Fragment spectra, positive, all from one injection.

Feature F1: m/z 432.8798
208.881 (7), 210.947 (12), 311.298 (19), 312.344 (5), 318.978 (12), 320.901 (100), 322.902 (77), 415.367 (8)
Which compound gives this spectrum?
Likely inorganic or metal-containing ion. This scan alone may not settle the call. Confidence 0.75. Observed at 27.3 min.

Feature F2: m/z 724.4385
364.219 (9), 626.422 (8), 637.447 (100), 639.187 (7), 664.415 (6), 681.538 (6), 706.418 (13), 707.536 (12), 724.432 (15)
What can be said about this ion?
Formula candidates: C35H67NO12P+ (53% of fragment height). Observed at 27.5 min.

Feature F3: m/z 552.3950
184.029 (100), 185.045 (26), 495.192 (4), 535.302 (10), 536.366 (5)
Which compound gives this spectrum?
Formula candidates: C28H60NO5P2+ (55% of fragment height). Observed at 28.3 min.

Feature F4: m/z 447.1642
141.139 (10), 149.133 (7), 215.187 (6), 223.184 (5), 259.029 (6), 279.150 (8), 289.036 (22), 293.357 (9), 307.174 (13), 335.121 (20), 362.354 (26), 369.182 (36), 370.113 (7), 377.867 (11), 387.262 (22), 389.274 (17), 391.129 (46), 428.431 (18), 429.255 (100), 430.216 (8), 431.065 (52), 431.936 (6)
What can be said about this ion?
Small ions: 149.133 C11H17+, 141.139 C8H17N2+. Observed at 29.1 min.

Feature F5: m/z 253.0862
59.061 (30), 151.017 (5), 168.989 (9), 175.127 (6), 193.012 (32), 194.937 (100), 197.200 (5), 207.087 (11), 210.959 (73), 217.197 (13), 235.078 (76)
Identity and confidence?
Ion formula probably C16H13O3+. Some main peaks are unassigned, so the spectrum may be mixed. Observed at 29.6 min.

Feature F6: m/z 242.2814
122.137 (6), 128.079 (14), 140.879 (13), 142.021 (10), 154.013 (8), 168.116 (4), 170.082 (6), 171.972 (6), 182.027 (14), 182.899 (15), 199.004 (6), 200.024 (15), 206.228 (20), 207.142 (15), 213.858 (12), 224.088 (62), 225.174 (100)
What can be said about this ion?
No annotation. Observed at 29.7 min.

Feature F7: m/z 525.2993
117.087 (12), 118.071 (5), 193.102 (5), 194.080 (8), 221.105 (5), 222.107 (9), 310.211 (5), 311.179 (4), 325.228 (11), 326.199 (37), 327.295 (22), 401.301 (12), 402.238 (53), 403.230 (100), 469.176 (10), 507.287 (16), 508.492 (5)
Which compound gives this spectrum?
Neutral losses: H2O to 507.287. Formula candidates: C27H45N2O6S+ (76% of fragment height). Under C27H45N2O6S+: peaks explained: 507.287 C27H43N2O5S+, 403.230 C24H35O3S+, 401.301 C21H41N2O5+, 326.199 C14H32NO5S+, 325.228 C21H29N2O+, 311.179 C16H27N2O2S+, 194.080 C10H12NO3+. Observed at 30.6 min.

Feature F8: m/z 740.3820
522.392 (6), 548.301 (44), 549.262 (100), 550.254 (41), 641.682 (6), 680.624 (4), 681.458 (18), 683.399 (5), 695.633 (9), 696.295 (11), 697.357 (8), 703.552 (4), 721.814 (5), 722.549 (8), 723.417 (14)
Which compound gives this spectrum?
Formula candidates: C44H54NO9+ (43% of fragment height). Observed at 31.2 min.

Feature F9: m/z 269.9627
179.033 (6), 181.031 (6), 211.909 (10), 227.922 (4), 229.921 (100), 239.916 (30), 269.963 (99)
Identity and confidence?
Likely inorganic or metal-containing ion. Confidence 0.80. Observed at 32.1 min.

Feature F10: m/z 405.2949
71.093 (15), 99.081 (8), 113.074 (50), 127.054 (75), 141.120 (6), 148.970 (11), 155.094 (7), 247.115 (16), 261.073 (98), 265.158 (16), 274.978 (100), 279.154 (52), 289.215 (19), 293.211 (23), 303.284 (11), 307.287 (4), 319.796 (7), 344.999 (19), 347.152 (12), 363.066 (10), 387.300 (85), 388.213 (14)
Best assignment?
Small ions: 127.054 C10H7+, 99.081 C6H11O+. Observed at 34.7 min.

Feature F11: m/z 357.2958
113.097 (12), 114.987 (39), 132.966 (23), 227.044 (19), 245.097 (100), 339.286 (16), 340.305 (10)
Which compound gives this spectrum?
Neutral losses: H2O to 339.286. Small ions: 113.097 C7H13O+. Observed at 35.7 min.

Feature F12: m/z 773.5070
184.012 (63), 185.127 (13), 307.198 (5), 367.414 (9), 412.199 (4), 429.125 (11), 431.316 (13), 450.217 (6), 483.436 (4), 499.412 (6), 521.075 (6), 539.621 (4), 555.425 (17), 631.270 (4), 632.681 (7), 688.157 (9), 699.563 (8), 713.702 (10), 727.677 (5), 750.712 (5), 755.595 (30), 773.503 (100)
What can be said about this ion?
A weak lead: PS 34:4, C40H70NO10P, [M+NH4]+. This scan alone may not settle the call. Confidence 0.64. Observed at 36.8 min.
Fragment ions: 773.503 precursor; 431.316 C27H43O4+; 185.127 C9H17N2O2+

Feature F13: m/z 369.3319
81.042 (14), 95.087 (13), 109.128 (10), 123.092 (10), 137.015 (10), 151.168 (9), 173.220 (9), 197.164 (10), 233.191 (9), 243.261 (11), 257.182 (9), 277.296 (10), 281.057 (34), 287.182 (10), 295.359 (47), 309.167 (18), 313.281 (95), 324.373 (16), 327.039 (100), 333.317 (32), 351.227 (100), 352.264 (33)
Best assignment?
Small ions: 123.092 C7H11N2+. Observed at 39.6 min.

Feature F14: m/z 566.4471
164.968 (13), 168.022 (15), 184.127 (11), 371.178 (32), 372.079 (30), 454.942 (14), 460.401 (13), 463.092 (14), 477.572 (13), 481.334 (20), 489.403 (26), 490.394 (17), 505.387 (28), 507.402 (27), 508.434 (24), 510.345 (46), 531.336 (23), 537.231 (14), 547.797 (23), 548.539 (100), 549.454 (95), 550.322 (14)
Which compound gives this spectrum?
Not annotated. Observed at 42.1 min.

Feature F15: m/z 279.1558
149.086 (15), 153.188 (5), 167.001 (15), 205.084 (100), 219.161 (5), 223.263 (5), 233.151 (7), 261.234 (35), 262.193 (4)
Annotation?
Ion formula probably C14H24NaO4+. This scan alone may not settle the call. Confidence 0.57. Observed at 42.7 min.
Fragment ions: 233.151 C13H22NaO2+; 205.084 C10H14NaO3+

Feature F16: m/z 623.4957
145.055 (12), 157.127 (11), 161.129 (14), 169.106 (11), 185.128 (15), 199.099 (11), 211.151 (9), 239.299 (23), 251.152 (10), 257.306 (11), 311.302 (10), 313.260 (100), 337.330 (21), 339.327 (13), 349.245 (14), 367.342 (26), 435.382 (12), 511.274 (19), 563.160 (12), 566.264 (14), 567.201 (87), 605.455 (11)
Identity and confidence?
Not annotated. Observed at 43.5 min.

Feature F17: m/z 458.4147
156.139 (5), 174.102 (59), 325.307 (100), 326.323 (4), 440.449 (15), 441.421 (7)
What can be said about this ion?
Small ions: 174.102 C10H12N3+, 156.139 C9H18NO+. Observed at 44.8 min.

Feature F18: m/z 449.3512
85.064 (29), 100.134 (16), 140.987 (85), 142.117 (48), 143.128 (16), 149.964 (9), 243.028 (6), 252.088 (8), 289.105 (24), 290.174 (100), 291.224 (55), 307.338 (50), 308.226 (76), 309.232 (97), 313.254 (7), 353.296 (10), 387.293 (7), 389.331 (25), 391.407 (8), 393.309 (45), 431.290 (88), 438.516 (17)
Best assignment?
Neutral losses: C2H4O2 to 389.331. Small ions: 143.128 C6H15N4+. Observed at 45.4 min.

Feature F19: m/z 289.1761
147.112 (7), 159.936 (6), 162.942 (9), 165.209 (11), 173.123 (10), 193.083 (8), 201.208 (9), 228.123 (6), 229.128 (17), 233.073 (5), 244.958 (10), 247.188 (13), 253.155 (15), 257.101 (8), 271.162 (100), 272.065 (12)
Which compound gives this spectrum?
Neutral losses: 2 H2O to 253.155. Small ions: 147.112 C6H15N2O2+. Observed at 46.8 min.

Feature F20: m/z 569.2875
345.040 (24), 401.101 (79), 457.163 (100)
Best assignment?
Formula candidates: C36H41O6+ (100% of fragment height). Observed at 48.7 min.

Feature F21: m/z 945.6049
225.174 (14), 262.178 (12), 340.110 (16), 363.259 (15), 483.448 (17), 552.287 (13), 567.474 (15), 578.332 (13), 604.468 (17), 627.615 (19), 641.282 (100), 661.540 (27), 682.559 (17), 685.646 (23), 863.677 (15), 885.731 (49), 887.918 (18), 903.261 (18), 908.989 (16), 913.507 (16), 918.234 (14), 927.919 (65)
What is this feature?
Ion formula probably C52H85N2O13+. Observed at 50.5 min.

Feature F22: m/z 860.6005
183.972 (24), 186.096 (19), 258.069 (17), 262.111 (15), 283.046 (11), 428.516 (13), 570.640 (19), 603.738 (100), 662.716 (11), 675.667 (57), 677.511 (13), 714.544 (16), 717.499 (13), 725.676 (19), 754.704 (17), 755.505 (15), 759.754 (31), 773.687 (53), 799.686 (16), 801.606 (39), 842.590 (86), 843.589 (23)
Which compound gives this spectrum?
Neutral losses: H2O to 842.590, C6H10O4 to 714.544. Observed at 51.5 min.

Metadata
Species: Homo sapiens
Acquired on: LTQ Orbitrap Velos
Preparation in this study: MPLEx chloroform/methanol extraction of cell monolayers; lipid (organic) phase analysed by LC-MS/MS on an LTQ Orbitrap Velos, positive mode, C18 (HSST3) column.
Sample: method: lipidomics LC-MS/MS, positive mode, C18 column, LTQ Orbitrap Velos; extract: MPLEx chloroform/methanol, organic phase (lipids); treatment: pandemic H1N1 influenza virus (Cal04); time: 0 h; strain: Calu-3; material: cultured lung cells, lipid extract
Dataset: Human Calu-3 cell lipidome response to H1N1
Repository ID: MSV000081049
